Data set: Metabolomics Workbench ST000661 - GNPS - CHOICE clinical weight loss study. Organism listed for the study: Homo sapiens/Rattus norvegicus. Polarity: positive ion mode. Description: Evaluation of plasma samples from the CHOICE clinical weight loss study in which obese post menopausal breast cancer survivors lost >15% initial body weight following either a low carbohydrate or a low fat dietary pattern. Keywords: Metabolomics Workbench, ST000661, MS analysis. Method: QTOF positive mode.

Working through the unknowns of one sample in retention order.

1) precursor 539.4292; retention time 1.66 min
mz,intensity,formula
104.1082,5,
119.0839,4,
121.1051,3,
135.1230,3,
153.1275,3,
223.1657,8,
245.2272,6,C18H29+
249.2194,3,
263.2653,6,
307.2631,6,C20H35O2+
309.2816,14,
313.2799,22,
315.2690,3,
343.2599,7,
345.2766,9,
347.2951,5,C23H39O2+
371.2864,5,
379.2849,13,C23H39O4+
391.3546,27,
393.3683,7,
457.4099,14,
459.2338,16,
467.3797,25,
485.4054,4,
503.4080,50,C32H55O4+ (2 H2O lost)
521.2943,4,
521.4188,100,C32H57O5+ (H2O lost)
539.4299,40,C32H59O6+ (precursor)
What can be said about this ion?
Ion formula probably C32H59O6+. A better scan would help confirm this.
Chance of each structure for C32H58O6 [M+H]+: 13,20-dioxodotriacontanedioic acid, O=C(O)CCCCCCCCCCCC(=O)CCCCCCC(=O)CCCCCCCCCCCC(=O)O, p=10%; something else, p=90%

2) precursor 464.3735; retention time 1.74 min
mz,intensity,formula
93.0696,10,C7H9+
107.0878,3,
121.1026,5,
123.1247,6,
131.0880,8,
135.0811,7,C9H11O+
145.1017,4,
149.0965,13,C10H13O+
153.0869,9,
159.1141,6,
163.1474,19,C12H19+
167.1069,6,C10H15O2+
181.1209,4,
187.1470,16,
195.0374,5,
205.1575,18,
223.1702,92,C14H23O2+
235.1718,4,
303.2577,12,
345.2783,4,
404.1581,6,
411.3257,17,C28H43O2+ (2 H2O + NH3 lost)
429.0976,11,
429.3335,29,
431.0758,3,
447.1226,3,
447.3455,100,C28H47O4+ (NH3 lost)
464.3794,26,
What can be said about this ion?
Likely formula C28H46O4 ([M+NH4]+, ion C28H50NO4+).

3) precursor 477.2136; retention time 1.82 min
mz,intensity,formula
82.9904,2,
83.0516,2,
117.0117,11,
135.0222,4,
147.0215,6,C5H8O3P+
159.0215,4,C6H8O3P+
165.0318,23,C5H10O4P+
183.0412,33,
229.0032,65,C5H11O6P2+
271.0558,4,
361.0958,4,C15H23O6P2+
379.1078,21,C15H25O7P2+ (C7H14 lost)
417.1580,6,C19H31O6P2+ (C3H8O lost)
435.1679,100,C19H33O7P2+ (C3H6 lost)
477.2151,32,C22H39O7P2+ (precursor)
What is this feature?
Ion formula probably C22H39O7P2+.

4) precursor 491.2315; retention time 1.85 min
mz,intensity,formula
83.0518,2,
117.0120,4,
135.0180,3,
165.0324,17,
183.0425,22,
229.0021,51,C5H11O6P2+
379.1124,18,
417.1611,3,
435.1709,100,C19H33O7P2+ (C4H8 lost)
491.2360,20,C23H41O7P2+ (precursor)
Which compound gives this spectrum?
Ion formula probably C23H41O7P2+.

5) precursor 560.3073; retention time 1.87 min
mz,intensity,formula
86.0991,1,
104.1079,6,C5H14NO+
162.0045,1,
162.9490,1,
165.0317,1,
190.0232,1,
192.9590,1,
238.0394,2,
284.0692,2,
290.0798,4,
308.0911,3,
321.2125,4,
354.0528,4,
366.1750,1,
436.1696,1,
445.2052,2,
501.2353,21,C23H43KO7P+ (C3H9N lost)
504.1335,1,
504.1570,5,
504.2831,4,C23H48KNO6P+ (C3H4O lost)
519.1677,1,
560.3087,100,C26H52KNO7P+ (precursor)
Which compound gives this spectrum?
Ion formula probably C26H52KNO7P+. A better scan would help confirm this.

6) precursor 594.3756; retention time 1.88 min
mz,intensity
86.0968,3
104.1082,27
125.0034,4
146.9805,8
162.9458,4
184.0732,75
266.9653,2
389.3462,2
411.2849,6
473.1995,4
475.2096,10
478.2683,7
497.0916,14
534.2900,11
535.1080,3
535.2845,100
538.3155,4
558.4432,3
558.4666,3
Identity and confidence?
The ion is C29H57NO9P+. A better scan would help confirm this.

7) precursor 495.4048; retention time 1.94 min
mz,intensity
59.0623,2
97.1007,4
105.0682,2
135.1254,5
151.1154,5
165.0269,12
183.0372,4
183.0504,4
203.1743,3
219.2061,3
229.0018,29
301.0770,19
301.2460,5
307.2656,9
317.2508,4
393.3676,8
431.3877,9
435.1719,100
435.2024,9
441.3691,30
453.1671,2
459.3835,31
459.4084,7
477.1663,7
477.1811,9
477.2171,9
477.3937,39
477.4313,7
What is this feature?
Ion formula probably C30H55O5+. A better scan would help confirm this.

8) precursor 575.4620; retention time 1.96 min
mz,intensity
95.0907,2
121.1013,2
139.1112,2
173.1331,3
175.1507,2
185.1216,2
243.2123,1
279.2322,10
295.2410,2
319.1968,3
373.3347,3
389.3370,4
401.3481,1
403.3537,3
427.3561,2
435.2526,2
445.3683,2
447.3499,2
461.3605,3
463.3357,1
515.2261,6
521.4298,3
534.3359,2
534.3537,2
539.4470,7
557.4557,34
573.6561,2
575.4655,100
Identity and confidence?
Low-mass fragments fit 173.1331 C13H17+, 121.1013 C9H13+.

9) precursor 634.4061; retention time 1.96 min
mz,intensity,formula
184.0738,26,C5H15NO4P+
451.3492,1,
512.1943,1,
513.1964,2,
513.2452,4,
599.1232,2,
617.1663,2,
634.4058,100,C32H61NO9P+ (precursor)
Identity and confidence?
Ion formula probably C32H61NO9P+.

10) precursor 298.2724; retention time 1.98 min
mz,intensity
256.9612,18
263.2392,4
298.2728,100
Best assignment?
Ion formula probably C18H36NO2+. A better scan would help confirm this.

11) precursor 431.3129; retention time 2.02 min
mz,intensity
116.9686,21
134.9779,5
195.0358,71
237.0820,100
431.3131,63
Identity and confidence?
Ion formula probably C25H44NaO4+. Another ion of the same compound would help confirm this. Some main peaks are unassigned, so the spectrum may be mixed.

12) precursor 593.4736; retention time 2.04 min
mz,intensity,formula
104.1085,6,
277.2207,4,
279.2295,14,
295.2288,3,
307.2667,3,
389.3407,12,C26H45O2+
391.3564,6,C26H47O2+
399.3348,5,
401.3362,4,
419.3530,5,C27H47O3+
435.1731,4,
435.3441,15,
461.3533,9,
463.3663,5,
463.3898,4,
474.2587,5,
475.3774,5,C30H51O4+
477.2894,5,
481.3536,4,C28H49O6+
521.4373,4,C36H57O2+ (H8O4 lost)
533.3313,6,
533.3485,15,
539.4457,13,C36H59O3+ (3 H2O lost)
557.4518,46,
558.4633,11,C36H62O4+•
575.4666,100,C36H63O5+ (H2O lost)
576.4670,3,
593.4762,94,C36H65O6+ (precursor)
Identity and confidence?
Ion formula probably C36H65O6+. A better scan would help confirm this.

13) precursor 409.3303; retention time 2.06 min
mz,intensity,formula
57.0741,8,
71.0879,6,
85.1036,5,
151.0752,18,C9H11O2+
163.0753,7,C10H11O2+
165.0913,14,C10H13O2+
177.0901,18,C11H13O2+
179.1066,9,C11H15O2+
191.1065,9,C12H15O2+
195.0346,5,
195.1004,5,
201.1267,4,C14H17O+
209.1190,4,
215.1428,5,C15H19O+
219.1384,6,C14H19O2+
223.1346,6,
237.1479,5,C14H21O3+
251.1649,5,C15H23O3+
265.1815,8,
279.1929,10,
293.2124,7,C18H29O3+
307.2272,8,C19H31O3+
308.2000,7,
321.2395,8,
335.2559,5,
373.3105,6,C25H41O2+ (2 H2O lost)
391.3196,5,C25H43O3+ (H2O lost)
409.3294,100,C25H45O4+ (precursor)
Annotation?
Ion formula probably C25H45O4+. A better scan would help confirm this.

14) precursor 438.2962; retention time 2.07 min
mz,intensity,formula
155.0110,6,C3H8O5P+
195.0418,2,C6H12O5P+
266.2823,29,
266.3101,1,
284.2939,23,C18H38NO+
319.1901,8,
364.2618,1,C18H39NO4P+ (C3H6O2 lost)
378.2180,6,
385.1963,3,
420.2804,7,
420.3011,2,
420.3171,3,
438.2988,100,C21H45NO6P+ (precursor)
Annotation?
The ion is C21H45NO6P+.

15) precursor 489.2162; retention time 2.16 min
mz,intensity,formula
147.0206,15,C5H8O3P+
175.0143,4,
241.0618,4,
321.0286,40,C11H15O7P2+
377.0904,100,C15H23O7P2+
433.1525,37,C19H31O7P2+ (C4H8 lost)
489.2164,45,C23H39O7P2+ (precursor)
Which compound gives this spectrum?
Ion formula probably C23H39O7P2+. Another ion of the same compound would help confirm this.

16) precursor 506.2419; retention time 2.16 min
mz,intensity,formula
147.0206,12,C5H8O3P+
175.0161,3,
241.0626,3,
321.0286,37,C11H15O7P2+
377.0909,100,C15H23O7P2+
433.1528,46,C19H31O7P2+ (C4H11N lost)
489.2159,86,C23H39O7P2+ (NH3 lost)
506.2417,15,C23H42NO7P2+ (precursor)
What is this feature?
Likely formula C23H38O7P2 ([M+NH4]+, ion C23H42NO7P2+).
Chance of each structure for C23H38O7P2 [M+NH4]+: CC(C)(C)c1cc(C(C)(C)C)c(OP2OCC3(CO2)COP(=O)(O)OC3)c(C(C)(C)C)c1 (in silico), p=18%; something else, p=82%

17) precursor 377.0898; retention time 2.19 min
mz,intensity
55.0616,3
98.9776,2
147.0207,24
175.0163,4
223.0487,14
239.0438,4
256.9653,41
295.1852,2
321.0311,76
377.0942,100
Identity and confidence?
Likely iron adduct ion: FeC17H23NO5+.

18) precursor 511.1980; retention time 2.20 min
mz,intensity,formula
104.1105,1,
184.0731,6,C9H12O4+•
390.9595,1,
390.9789,4,
432.9101,1,
455.1344,34,C19H30NaO7P2+ (C4H8 lost)
493.3534,2,
511.1959,100,C23H38NaO7P2+ (precursor)
What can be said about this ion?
Likely formula C23H38O7P2 ([M+Na]+, ion C23H38NaO7P2+). Another ion of the same compound would help confirm this.

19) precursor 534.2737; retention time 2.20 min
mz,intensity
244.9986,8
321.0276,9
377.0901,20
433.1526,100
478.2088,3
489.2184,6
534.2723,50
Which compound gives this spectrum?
Unknown.
